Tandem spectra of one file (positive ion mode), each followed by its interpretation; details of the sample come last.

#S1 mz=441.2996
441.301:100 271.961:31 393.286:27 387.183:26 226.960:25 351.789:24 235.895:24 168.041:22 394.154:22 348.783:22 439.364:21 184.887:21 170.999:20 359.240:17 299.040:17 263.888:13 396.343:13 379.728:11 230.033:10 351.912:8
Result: Best ion formula, uncertain: C26H42NaO4+. This ion alone may not settle the call. Much of the strong signal is not assigned to this ion. Retention 9.1 min.

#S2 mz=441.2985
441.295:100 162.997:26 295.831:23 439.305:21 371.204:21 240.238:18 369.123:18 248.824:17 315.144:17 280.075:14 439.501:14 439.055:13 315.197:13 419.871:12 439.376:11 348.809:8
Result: Ion formula C26H42NaO4+; adduct and structure open. This ion alone may not settle the call. Much of the strong signal is not assigned to this ion. Retention 9.1 min.

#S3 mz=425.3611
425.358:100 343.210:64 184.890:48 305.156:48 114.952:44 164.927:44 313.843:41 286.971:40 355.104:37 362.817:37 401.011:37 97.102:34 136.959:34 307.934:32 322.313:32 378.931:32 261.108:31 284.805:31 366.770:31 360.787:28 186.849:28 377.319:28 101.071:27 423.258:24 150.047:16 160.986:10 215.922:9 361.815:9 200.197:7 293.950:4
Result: Best ion formula, uncertain: C24H50NaO4+. This ion alone may not settle the call. Much of the strong signal is not assigned to this ion. Retention 9.0 min.

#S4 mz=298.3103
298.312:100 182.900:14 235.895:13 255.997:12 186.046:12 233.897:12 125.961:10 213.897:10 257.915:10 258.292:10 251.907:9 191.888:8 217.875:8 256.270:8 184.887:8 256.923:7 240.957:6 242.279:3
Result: Best ion formula, uncertain: C19H40NO+. Retention 8.9 min.

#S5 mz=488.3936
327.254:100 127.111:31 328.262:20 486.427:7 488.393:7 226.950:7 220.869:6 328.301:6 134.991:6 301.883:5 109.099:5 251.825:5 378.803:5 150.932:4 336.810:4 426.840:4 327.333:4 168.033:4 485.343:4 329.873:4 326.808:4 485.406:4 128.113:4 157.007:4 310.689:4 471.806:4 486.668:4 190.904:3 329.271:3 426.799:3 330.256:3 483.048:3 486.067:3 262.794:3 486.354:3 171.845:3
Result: Best ion formula, uncertain: C27H54NO6+. Retention 9.3 min.

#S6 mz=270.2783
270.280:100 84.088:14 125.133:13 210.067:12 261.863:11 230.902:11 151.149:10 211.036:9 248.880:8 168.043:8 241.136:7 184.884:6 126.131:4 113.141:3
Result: Best ion formula, uncertain: C17H36NO+. A better scan would help confirm this. Retention 8.4 min.

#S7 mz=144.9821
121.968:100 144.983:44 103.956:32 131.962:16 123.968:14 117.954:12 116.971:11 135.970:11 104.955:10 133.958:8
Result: Likely inorganic or metal-containing ion. Estimated probability 0.80. Retention 9.0 min.

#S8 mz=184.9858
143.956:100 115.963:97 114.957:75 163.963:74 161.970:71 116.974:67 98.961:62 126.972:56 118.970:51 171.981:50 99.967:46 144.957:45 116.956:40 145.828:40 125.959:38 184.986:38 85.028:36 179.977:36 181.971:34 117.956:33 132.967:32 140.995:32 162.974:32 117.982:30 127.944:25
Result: Likely inorganic or metal-containing ion. Estimated probability 0.80. Retention 9.0 min.

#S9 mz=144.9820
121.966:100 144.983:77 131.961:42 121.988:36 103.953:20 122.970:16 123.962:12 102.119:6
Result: Likely inorganic or metal-containing ion. Estimated probability 0.80. Retention 9.1 min.

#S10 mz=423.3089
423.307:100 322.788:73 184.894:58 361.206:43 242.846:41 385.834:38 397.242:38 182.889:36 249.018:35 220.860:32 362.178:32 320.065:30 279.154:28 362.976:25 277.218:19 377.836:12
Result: Best ion formula, uncertain: C23H44NaO5+. This ion alone may not settle the call. Much of the strong signal is not assigned to this ion. Retention 8.4 min.

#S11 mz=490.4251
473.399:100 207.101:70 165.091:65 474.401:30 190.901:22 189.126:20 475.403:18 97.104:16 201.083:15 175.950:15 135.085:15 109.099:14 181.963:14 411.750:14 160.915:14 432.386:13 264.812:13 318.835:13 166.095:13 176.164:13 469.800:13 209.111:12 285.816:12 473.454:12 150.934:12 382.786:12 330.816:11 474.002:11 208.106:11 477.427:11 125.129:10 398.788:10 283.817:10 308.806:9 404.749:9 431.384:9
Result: [M+NH4]+ of C31H52O3; a weak lead is alpha-TOCHOPHERYL ACETATE, CC(=O)Oc1c(C)c(C)c2c(c1C)CCC(C)(CCCC(C)CCCC(C)CCCC(C)C)O2 or something close to it. Much of the strong signal is not assigned to this ion. Retention 9.4 min.

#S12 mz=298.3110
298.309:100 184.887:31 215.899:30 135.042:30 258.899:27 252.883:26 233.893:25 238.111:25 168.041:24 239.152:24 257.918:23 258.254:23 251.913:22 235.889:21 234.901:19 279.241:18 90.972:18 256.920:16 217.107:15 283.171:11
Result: Best ion formula, uncertain: C19H40NO+. Much of the strong signal is not assigned to this ion. Retention 8.6 min.

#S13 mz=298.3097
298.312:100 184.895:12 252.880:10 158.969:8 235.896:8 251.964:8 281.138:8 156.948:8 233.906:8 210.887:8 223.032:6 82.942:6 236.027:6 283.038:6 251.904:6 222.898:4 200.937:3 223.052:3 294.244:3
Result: Best ion formula, uncertain: C19H40NO+. A better scan would help confirm this. Retention 8.5 min.

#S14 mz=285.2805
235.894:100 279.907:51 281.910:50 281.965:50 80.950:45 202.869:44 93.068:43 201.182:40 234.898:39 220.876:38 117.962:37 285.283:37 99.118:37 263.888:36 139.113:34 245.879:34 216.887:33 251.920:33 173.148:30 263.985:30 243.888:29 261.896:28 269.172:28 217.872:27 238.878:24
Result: Best ion formula, uncertain: C18H37O2+. A better scan would help confirm this. Much of the strong signal is not assigned to this ion. Retention 8.6 min.

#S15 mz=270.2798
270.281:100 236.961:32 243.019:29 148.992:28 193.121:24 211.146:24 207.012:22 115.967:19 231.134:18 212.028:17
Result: Best ion formula, uncertain: C17H36NO+. A better scan would help confirm this. Much of the strong signal is not assigned to this ion. Retention 8.4 min.

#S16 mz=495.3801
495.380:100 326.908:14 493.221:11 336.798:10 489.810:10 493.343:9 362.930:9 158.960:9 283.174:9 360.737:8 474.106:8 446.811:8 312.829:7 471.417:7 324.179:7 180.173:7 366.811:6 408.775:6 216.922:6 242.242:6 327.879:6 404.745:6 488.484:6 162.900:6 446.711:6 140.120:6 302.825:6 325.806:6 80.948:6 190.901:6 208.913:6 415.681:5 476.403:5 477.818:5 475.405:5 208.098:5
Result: Best ion formula, uncertain: C31H52NaO3+. This ion alone may not settle the call. Retention 9.4 min.

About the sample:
Source given for the study: Homo sapiens
MS platform: maXis
Method: UPLC-Q-TOF maXis positive mode
Material: personal beauty product
Project: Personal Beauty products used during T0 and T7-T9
